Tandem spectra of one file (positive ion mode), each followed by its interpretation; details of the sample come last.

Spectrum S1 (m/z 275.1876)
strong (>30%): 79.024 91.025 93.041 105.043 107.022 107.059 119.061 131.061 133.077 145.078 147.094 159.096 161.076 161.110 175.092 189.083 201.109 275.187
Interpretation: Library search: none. No formula scored well. By mass alone: 131.061 C8H7N2+. RT 263 s.

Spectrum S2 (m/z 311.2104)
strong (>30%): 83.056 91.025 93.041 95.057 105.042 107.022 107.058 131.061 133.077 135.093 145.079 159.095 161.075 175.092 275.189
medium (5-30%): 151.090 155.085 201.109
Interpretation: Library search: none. No formula scored well. Losses from the precursor: 2 H2O to 275.189. By mass alone: 155.085 C12H11+. RT 264 s.

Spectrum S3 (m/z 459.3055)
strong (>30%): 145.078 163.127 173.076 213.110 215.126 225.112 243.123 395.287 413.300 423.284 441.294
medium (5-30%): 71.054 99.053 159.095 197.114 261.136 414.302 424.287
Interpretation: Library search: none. No formula scored well. Losses from the precursor: H2O to 441.294, 2 H2O to 423.284, CH2O2 to 413.300. RT 267 s.

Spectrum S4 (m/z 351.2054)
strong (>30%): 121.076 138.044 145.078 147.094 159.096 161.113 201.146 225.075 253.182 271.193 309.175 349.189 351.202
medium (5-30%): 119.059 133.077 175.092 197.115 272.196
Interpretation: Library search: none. No formula scored well. By mass alone: 121.076 C7H9N2+. RT 267 s.

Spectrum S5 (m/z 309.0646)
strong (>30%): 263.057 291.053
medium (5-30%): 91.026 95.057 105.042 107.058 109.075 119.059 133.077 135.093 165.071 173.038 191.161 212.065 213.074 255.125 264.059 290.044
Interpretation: Tentative composition C14H14ClN2O4+. RT 269 s.

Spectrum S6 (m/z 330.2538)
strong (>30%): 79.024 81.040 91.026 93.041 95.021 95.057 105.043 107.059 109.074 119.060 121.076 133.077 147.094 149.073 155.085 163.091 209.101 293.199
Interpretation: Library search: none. No formula scored well. By mass alone: 155.085 C12H11+, 121.076 C7H9N2+, 119.060 C7H7N2+. RT 270 s.

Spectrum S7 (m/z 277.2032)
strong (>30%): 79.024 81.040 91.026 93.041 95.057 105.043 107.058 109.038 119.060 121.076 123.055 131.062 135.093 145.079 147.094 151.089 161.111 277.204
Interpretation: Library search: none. No formula scored well. By mass alone: 121.076 C7H9N2+, 119.060 C7H7N2+. RT 270 s.

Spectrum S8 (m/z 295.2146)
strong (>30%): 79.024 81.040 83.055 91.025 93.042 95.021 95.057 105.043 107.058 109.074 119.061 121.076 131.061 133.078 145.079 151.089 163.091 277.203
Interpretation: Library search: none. No formula scored well. Losses from the precursor: H2O to 277.203. By mass alone: 121.076 C7H9N2+. RT 271 s.

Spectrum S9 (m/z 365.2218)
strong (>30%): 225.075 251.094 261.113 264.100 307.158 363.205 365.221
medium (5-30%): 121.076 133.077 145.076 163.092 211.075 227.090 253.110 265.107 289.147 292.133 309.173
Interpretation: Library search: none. No formula scored well. By mass alone: 145.076 C9H9N2+, 121.076 C7H9N2+. RT 272 s.

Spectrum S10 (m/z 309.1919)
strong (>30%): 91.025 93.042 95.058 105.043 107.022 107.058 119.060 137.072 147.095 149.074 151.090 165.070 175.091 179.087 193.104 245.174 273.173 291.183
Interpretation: Tentative composition C15H25N4O3+. RT 273 s.

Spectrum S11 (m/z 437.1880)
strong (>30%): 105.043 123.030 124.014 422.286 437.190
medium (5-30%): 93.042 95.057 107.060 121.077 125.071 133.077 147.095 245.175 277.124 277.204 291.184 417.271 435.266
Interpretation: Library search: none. No formula scored well. By mass alone: 107.060 C6H7N2+. RT 275 s.

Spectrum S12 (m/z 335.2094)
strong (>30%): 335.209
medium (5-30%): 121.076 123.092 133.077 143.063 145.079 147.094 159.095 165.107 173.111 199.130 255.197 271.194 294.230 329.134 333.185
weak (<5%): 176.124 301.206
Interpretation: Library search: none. No formula scored well. Losses from the precursor: CH2O2 + H2O to 271.194. By mass alone: 123.092 C7H11N2+, 121.076 C7H9N2+. RT 276 s.

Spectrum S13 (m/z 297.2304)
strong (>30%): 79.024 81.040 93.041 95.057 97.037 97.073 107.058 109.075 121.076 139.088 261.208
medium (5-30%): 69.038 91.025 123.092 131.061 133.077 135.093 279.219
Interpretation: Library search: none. No formula scored well. Losses from the precursor: H2O to 279.219, 2 H2O to 261.208. By mass alone: 123.092 C7H11N2+, 121.076 C7H9N2+. RT 278 s.

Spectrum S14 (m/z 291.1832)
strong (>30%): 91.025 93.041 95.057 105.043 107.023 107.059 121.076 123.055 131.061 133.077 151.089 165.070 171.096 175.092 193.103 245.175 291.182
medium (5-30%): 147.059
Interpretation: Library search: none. No formula scored well. By mass alone: 131.061 C8H7N2+, 123.055 C6H7N2O+, 121.076 C7H9N2+. RT 278 s.

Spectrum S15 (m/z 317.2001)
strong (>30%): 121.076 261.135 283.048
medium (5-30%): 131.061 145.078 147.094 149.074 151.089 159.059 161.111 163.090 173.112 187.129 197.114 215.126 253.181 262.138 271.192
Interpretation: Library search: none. No formula scored well. By mass alone: 121.076 C7H9N2+. RT 282 s.

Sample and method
Sample origin: Tricholoma pardinum
Instrument: impact HD
Material: mushroom fruiting body tissue
Setting: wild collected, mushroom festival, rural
Extract: methanol
Study: Mount Pisgah Mushrooms 2019 Samples
Tags: Mushrooms, Mount Pisgah
